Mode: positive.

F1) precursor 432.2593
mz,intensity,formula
74.0965,94,
83.0492,15,C5H7O+
93.0701,22,C7H9+
95.0494,21,C6H7O+
95.0858,30,C7H11+
97.0651,88,C6H9O+
99.0443,46,C5H7O2+
101.0600,37,C5H9O2+
107.0856,22,C8H11+
109.0650,59,C7H9O+
109.1013,17,C8H13+
111.0442,36,C6H7O2+
111.0807,53,C7H11O+
113.0599,60,C6H9O2+
115.0756,43,C6H11O2+
121.1013,28,C9H13+
123.0805,74,C8H11O+
125.0598,38,C7H9O2+
125.0960,25,C8H13O+
127.0754,23,C7H11O2+
130.1590,29,
135.0803,20,C9H11O+
137.0958,24,C9H13O+
139.0753,29,C8H11O2+
141.0907,16,C8H13O2+
151.0752,15,C9H11O2+
153.0547,17,C8H9O3+
153.0909,33,C9H13O2+
155.0701,23,C8H11O3+
165.0906,17,C10H13O2+
167.1067,18,C10H15O2+
169.0859,100,C9H13O3+
171.1020,18,C9H15O3+
179.1063,15,C11H15O2+
183.1016,21,C10H15O3+
213.1118,21,C11H17O4+
Call: Best ion formula, uncertain: C21H38NO8+. Eluted at 4.9 min.

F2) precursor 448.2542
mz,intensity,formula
55.0545,14,C4H7+
71.0490,12,C4H7O+
74.0964,61,C4H12N+
81.0700,12,C6H9+
83.0491,13,C5H7O+
85.0285,11,C4H5O2+
93.0701,11,C7H9+
95.0493,14,C6H7O+
95.0857,24,C7H11+
97.0650,100,C6H9O+
99.0443,52,C5H7O2+
99.0808,14,C6H11O+
101.0600,39,C5H9O2+
107.0857,13,C8H11+
109.0650,42,C7H9O+
109.1015,11,C8H13+
111.0443,24,C6H7O2+
111.0806,35,C7H11O+
113.0598,41,C6H9O2+
115.0755,47,C6H11O2+
121.1012,21,C9H13+
123.0805,57,C8H11O+
125.0597,27,C7H9O2+
125.0962,13,C8H13O+
127.0752,17,C7H11O2+
130.1590,19,C8H20N+
135.0804,11,C9H11O+
137.0960,16,C9H13O+
139.0753,24,C8H11O2+
141.0908,13,C8H13O2+
151.0756,12,C9H11O2+
153.0910,24,C9H13O2+
157.0858,18,C8H13O3+
165.0909,14,C10H13O2+
169.0859,39,C9H13O3+
183.1021,13,C10H15O3+
Call: Best ion formula, uncertain: C21H38NO9+. Another ion of the same compound would help confirm this. Eluted at 4.9 min.

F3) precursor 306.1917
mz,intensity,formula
55.0546,8,C4H7+
57.0338,11,C3H5O+
59.0494,10,C3H7O+
67.0543,9,C5H7+
69.0699,14,C5H9+
71.0492,12,C4H7O+
79.0543,6,C6H7+
81.0702,5,C6H9+
83.0492,3,
85.0648,3,
93.0702,5,C7H9+
95.0495,8,C6H7O+
95.0857,4,
97.0651,39,C6H9O+
98.0364,4,
99.0443,14,C5H7O2+
99.0806,4,C6H11O+
101.0601,13,C5H9O2+
109.0651,8,C7H9O+
109.1013,3,
111.0442,4,
111.0806,22,C7H11O+
113.0599,100,C6H9O2+
115.0754,3,
121.1009,5,C9H13+
123.0806,5,C8H11O+
127.0754,3,
145.0051,15,
165.0912,3,
182.9024,20,
201.0674,45,
243.0783,10,
260.1712,3,
265.1432,4,
288.1643,4,
289.0828,15,
Call: Likely formula C14H24O6 ([M+NH4]+, ion C14H28NO6+). Eluted at 4.9 min.

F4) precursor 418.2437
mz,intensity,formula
55.0545,9,C4H7+
59.0493,9,C3H7O+
69.0334,10,C4H5O+
74.0964,70,
83.0493,10,C5H7O+
93.0701,10,C7H9+
95.0494,9,C6H7O+
95.0857,44,C7H11+
97.0651,100,C6H9O+
99.0443,67,C5H7O2+
99.0807,11,C6H11O+
101.0600,37,C5H9O2+
105.0702,15,C8H9+
106.0735,8,
107.0859,11,C8H11+
109.0650,23,C7H9O+
109.1014,16,C8H13+
111.0442,20,C6H7O2+
111.0806,22,C7H11O+
113.0599,31,C6H9O2+
115.0755,25,C6H11O2+
119.0857,9,C9H11+
121.1013,13,C9H13+
123.0805,56,C8H11O+
125.0597,15,C7H9O2+
125.0962,9,C8H13O+
127.0754,15,C7H11O2+
130.1590,27,
137.0960,22,C9H13O+
139.0752,18,C8H11O2+
141.0908,12,C8H13O2+
153.0909,11,C9H13O2+
157.0859,30,C8H13O3+
169.0858,27,C9H13O3+
179.1064,11,C11H15O2+
183.1011,10,C10H15O3+
Call: Best ion formula, uncertain: C20H36NO8+. Eluted at 5.0 min.

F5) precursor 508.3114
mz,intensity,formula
55.0544,14,C4H7+
57.0336,13,C3H5O+
59.0491,14,C3H7O+
69.0698,14,C5H9+
71.0490,16,C4H7O+
74.0965,57,
83.0492,13,C5H7O+
89.0598,30,C4H9O2+
93.0702,15,C7H9+
95.0494,18,C6H7O+
95.0857,22,C7H11+
97.0651,100,C6H9O+
99.0443,62,C5H7O2+
101.0598,32,C5H9O2+
107.0858,15,C8H11+
109.0648,25,C7H9O+
109.1014,13,C8H13+
111.0441,18,C6H7O2+
111.0808,30,C7H11O+
113.0601,34,C6H9O2+
115.0755,43,C6H11O2+
121.0649,39,C8H9O+
121.1018,12,C9H13+
123.0805,51,C8H11O+
125.0596,20,C7H9O2+
127.0753,13,C7H11O2+
130.1590,91,
133.0858,22,C6H13O3+
137.0962,15,C9H13O+
139.0752,15,C8H11O2+
153.0910,14,C9H13O2+
157.0860,13,C8H13O3+
165.0907,30,C10H13O2+
169.0860,26,C9H13O3+
173.0810,14,C8H13O4+
473.2135,13,
Call: Best ion formula, uncertain: C24H46NO10+. Eluted at 5.1 min.

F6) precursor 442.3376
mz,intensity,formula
57.0337,7,C3H5O+
59.0493,100,C3H7O+
74.0965,5,
97.0650,1,
99.0808,2,
101.0964,2,
115.0754,3,
117.0912,46,C6H13O2+
123.0804,1,
130.1590,6,
175.1327,17,C9H19O3+
233.1748,6,C12H25O4+
251.1854,2,
291.2161,1,
407.2109,1,
425.3101,7,C21H45O8+
Call: Likely PPG (7), CC(O)COC(C)COC(C)COC(C)COC(C)COC(C)COC(C)CO (C21H44O8, [M+NH4]+). Likely class: Organooxygen compounds. Eluted at 5.2 min.
Structure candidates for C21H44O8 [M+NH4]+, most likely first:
- PPG (7), CC(O)COC(C)COC(C)COC(C)COC(C)COC(C)COC(C)CO, p=0.86
- CC(O)COCC(C)OCC(C)OCC(C)OCC(C)OCC(C)OCC(C)O, p=0.03
- none of these, p=0.11

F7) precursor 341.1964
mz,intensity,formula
57.0337,9,C3H5O+
59.0494,7,C3H7O+
69.0699,9,C5H9+
79.0543,10,C6H7+
81.0700,7,C6H9+
85.0285,7,C4H5O2+
93.0701,8,C7H9+
95.0858,32,C7H11+
97.0651,100,C6H9O+
99.0443,26,C5H7O2+
99.0806,8,C6H11O+
101.0600,20,C5H9O2+
107.0860,10,C8H11+
109.0650,20,C7H9O+
109.1014,20,C8H13+
111.0443,16,C6H7O2+
111.0806,12,C7H11O+
113.0599,13,C6H9O2+
115.0756,23,C6H11O2+
119.0856,18,C9H11+
121.1013,29,C9H13+
123.0805,46,C8H11O+
123.1169,7,C9H15+
125.0597,12,C7H9O2+
137.0960,26,C9H13O+
139.0751,11,C8H11O2+
139.1115,13,C9H15O+
141.0908,9,C8H13O2+
145.0497,7,C6H9O4+
153.0915,6,C9H13O2+
163.1119,7,C11H15O+
165.0911,8,C10H13O2+
169.0860,9,C9H13O3+
179.1068,7,C11H15O2+
223.1810,6,
305.1753,6,C18H25O4+
Call: Best ion formula, uncertain: C18H29O6+. Eluted at 5.3 min.

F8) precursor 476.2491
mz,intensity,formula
55.0545,10,C4H7+
57.0337,9,C3H5O+
59.0494,7,C3H7O+
69.0699,7,C5H9+
74.0965,43,
81.0700,8,C6H9+
83.0492,8,C5H7O+
85.0285,7,C4H5O2+
93.0700,9,C7H9+
95.0494,7,C6H7O+
95.0857,21,C7H11+
97.0651,100,C6H9O+
99.0443,65,C5H7O2+
99.0806,8,C6H11O+
101.0600,29,C5H9O2+
107.0856,8,C8H11+
109.0651,25,C7H9O+
109.1012,9,C8H13+
111.0442,15,C6H7O2+
111.0807,23,C7H11O+
113.0599,23,C6H9O2+
115.0756,57,C6H11O2+
121.1013,10,C9H13+
123.0805,50,C8H11O+
125.0598,22,C7H9O2+
125.0960,6,C8H13O+
127.0755,10,C7H11O2+
130.1590,33,
137.0959,14,C9H13O+
139.0753,16,C8H11O2+
141.0908,11,C8H13O2+
153.0909,8,C9H13O2+
157.0860,16,C8H13O3+
165.0912,12,C10H13O2+
169.0857,26,C9H13O3+
183.1015,7,C10H15O3+
Call: Best ion formula, uncertain: C22H38NO10+. Eluted at 5.3 min.

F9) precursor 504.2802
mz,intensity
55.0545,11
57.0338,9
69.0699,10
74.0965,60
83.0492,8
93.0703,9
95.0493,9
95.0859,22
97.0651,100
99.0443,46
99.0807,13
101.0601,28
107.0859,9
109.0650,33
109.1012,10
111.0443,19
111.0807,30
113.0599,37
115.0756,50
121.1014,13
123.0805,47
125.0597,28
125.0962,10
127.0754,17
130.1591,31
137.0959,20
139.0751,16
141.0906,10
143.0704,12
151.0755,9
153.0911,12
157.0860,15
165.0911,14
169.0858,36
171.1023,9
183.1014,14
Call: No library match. Formula candidates: C24H42NO10+ (100% of fragment height). By mass alone: 171.1023 C9H15O3+, 130.1591 C8H20N+, 121.1014 C9H13+, 109.1012 C8H13+, 107.0859 C8H11+, 101.0601 C5H9O2+, 97.0651 C6H9O+, 95.0859 C7H11+, 93.0703 C7H9+, 74.0965 C4H12N+, 69.0699 C5H9+, 57.0338 C3H5O+, 55.0545 C4H7+. Eluted at 5.4 min.

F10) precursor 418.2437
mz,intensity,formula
55.0545,12,C4H7+
57.0337,9,C3H5O+
71.0492,8,C4H7O+
74.0965,100,
81.0700,9,C6H9+
83.0492,8,C5H7O+
85.0285,8,C4H5O2+
93.0701,11,C7H9+
95.0494,11,C6H7O+
95.0858,25,C7H11+
97.0651,84,C6H9O+
99.0443,98,C5H7O2+
99.0807,15,C6H11O+
101.0601,25,C5H9O2+
107.0857,12,C8H11+
109.0651,29,C7H9O+
109.1014,12,C8H13+
111.0443,17,C6H7O2+
111.0807,35,C7H11O+
113.0599,48,C6H9O2+
115.0754,23,C6H11O2+
121.1012,15,C9H13+
123.0805,45,C8H11O+
125.0597,19,C7H9O2+
125.0962,16,C8H13O+
127.0752,16,C7H11O2+
130.1591,11,
137.0959,20,C9H13O+
139.0751,17,C8H11O2+
141.0908,10,C8H13O2+
153.0909,16,C9H13O2+
157.0860,34,C8H13O3+
165.0911,10,C10H13O2+
169.0858,18,C9H13O3+
171.1016,9,C9H15O3+
183.1017,8,C10H15O3+
Call: Best ion formula, uncertain: C20H36NO8+. Eluted at 5.4 min.

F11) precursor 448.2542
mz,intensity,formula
55.0545,14,C4H7+
57.0337,12,C3H5O+
59.0493,12,C3H7O+
69.0699,13,C5H9+
71.0493,10,C4H7O+
74.0964,53,C4H12N+
81.0699,11,C6H9+
83.0493,11,C5H7O+
85.0286,10,C4H5O2+
85.0649,10,C5H9O+
93.0700,11,C7H9+
95.0494,10,C6H7O+
95.0857,23,C7H11+
97.0651,100,C6H9O+
99.0443,68,C5H7O2+
99.0807,14,C6H11O+
101.0601,36,C5H9O2+
107.0858,10,C8H11+
109.0650,40,C7H9O+
111.0444,17,C6H7O2+
111.0807,33,C7H11O+
113.0599,57,C6H9O2+
115.0755,38,C6H11O2+
121.1012,13,C9H13+
123.0806,47,C8H11O+
125.0598,19,C7H9O2+
125.0961,12,C8H13O+
127.0753,20,C7H11O2+
130.1588,20,C8H20N+
131.0702,18,C6H11O3+
137.0960,14,C9H13O+
139.0752,14,C8H11O2+
141.0910,12,C8H13O2+
157.0857,22,C8H13O3+
169.0858,21,C9H13O3+
448.2560,10,C21H38NO9+ precursor
Call: Best ion formula, uncertain: C21H38NO9+. Another ion of the same compound would help confirm this. Eluted at 5.4 min.

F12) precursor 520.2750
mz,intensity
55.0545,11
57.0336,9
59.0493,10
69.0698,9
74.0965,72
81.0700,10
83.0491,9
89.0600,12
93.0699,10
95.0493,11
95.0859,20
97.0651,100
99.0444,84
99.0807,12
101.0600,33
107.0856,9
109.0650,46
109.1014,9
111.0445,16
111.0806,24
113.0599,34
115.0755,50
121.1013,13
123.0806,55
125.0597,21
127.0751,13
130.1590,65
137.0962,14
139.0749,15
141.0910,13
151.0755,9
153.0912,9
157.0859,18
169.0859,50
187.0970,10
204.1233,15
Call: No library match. Formula candidates: C24H42NO11+ (100% of fragment height). By mass alone: 130.1590 C8H20N+, 121.1013 C9H13+, 111.0445 C6H7O2+, 109.1014 C8H13+, 107.0856 C8H11+, 99.0444 C5H7O2+, 97.0651 C6H9O+, 95.0859 C7H11+, 93.0699 C7H9+, 89.0600 C4H9O2+, 81.0700 C6H9+, 74.0965 C4H12N+, 69.0698 C5H9+, 59.0493 C3H7O+, 57.0336 C3H5O+, 55.0545 C4H7+. Eluted at 5.4 min.

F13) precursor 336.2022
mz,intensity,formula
55.0545,36,C4H7+
57.0337,34,C3H5O+
59.0493,53,C3H7O+
67.0543,15,C5H7+
69.0334,10,C4H5O+
69.0699,17,C5H9+
71.0491,26,C4H7O+
73.0649,7,C4H9O+
74.0965,7,
75.0442,12,C3H7O2+
79.0543,8,C6H7+
81.0699,7,C6H9+
83.0492,7,C5H7O+
85.0284,6,C4H5O2+
85.0649,58,C5H9O+
93.0704,6,C7H9+
95.0493,9,C6H7O+
95.0858,47,C7H11+
97.0651,100,C6H9O+
99.0444,28,C5H7O2+
99.0806,15,C6H11O+
101.0601,82,C5H9O2+
109.0648,8,C7H9O+
109.1011,8,C8H13+
111.0806,20,C7H11O+
113.0599,16,C6H9O2+
113.0963,6,C7H13O+
114.0678,14,
115.0756,36,C6H11O2+
123.0806,24,C8H11O+
131.0703,74,C6H11O3+
137.0960,7,C9H13O+
141.0909,18,C8H13O2+
142.0986,7,
189.1124,7,C9H17O4+
336.2021,33,C15H30NO7+ precursor
Call: Likely formula C15H26O7 ([M+NH4]+, ion C15H30NO7+). Eluted at 5.5 min.

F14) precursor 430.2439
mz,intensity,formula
55.0545,4,C4H7+
74.0965,100,
83.0492,6,C5H7O+
85.0286,5,C4H5O2+
93.0701,4,
95.0495,4,C6H7O+
95.0857,11,C7H11+
97.0651,35,C6H9O+
99.0443,23,C5H7O2+
99.0807,7,C6H11O+
101.0601,12,C5H9O2+
107.0858,5,C8H11+
109.0651,14,C7H9O+
109.1015,6,C8H13+
111.0443,13,C6H7O2+
111.0807,14,C7H11O+
113.0599,23,C6H9O2+
115.0756,11,C6H11O2+
121.1012,8,C9H13+
123.0805,22,C8H11O+
125.0599,8,C7H9O2+
125.0963,6,C8H13O+
127.0754,8,C7H11O2+
130.1590,13,
135.0806,4,
137.0960,9,C9H13O+
139.0752,8,C8H11O2+
141.0909,5,C8H13O2+
151.0755,5,C9H11O2+
153.0909,8,C9H13O2+
157.0860,6,C8H13O3+
165.0908,5,C10H13O2+
169.0858,13,C9H13O3+
171.1014,4,C9H15O3+
179.1063,4,C11H15O2+
397.2242,7,
Call: Best ion formula, uncertain: C21H36NO8+. Eluted at 5.5 min.

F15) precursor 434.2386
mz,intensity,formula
55.0545,8,C4H7+
57.0337,9,C3H5O+
59.0493,8,C3H7O+
69.0699,8,C5H9+
71.0492,10,C4H7O+
74.0965,100,
81.0699,6,C6H9+
83.0493,6,C5H7O+
85.0285,6,C4H5O2+
85.0650,7,C5H9O+
93.0702,6,C7H9+
95.0493,8,C6H7O+
95.0858,11,C7H11+
97.0651,66,C6H9O+
99.0443,75,C5H7O2+
99.0807,10,C6H11O+
101.0601,26,C5H9O2+
109.0650,23,C7H9O+
111.0442,9,C6H7O2+
111.0807,18,C7H11O+
113.0599,33,C6H9O2+
115.0756,27,C6H11O2+
121.1013,6,C9H13+
123.0805,28,C8H11O+
125.0598,11,C7H9O2+
127.0753,9,C7H11O2+
130.1591,15,
131.0703,11,C6H11O3+
137.0959,8,C9H13O+
139.0753,8,C8H11O2+
141.0909,14,C8H13O2+
157.0859,20,C8H13O3+
165.0910,6,C10H13O2+
169.0859,26,C9H13O3+
187.0968,6,C9H15O4+
204.1231,8,C9H18NO4+
Call: Best ion formula, uncertain: C20H36NO9+. Eluted at 5.6 min.

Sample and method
Study organism: Cyanobacteria
Instrument: Q Exactive
Preparation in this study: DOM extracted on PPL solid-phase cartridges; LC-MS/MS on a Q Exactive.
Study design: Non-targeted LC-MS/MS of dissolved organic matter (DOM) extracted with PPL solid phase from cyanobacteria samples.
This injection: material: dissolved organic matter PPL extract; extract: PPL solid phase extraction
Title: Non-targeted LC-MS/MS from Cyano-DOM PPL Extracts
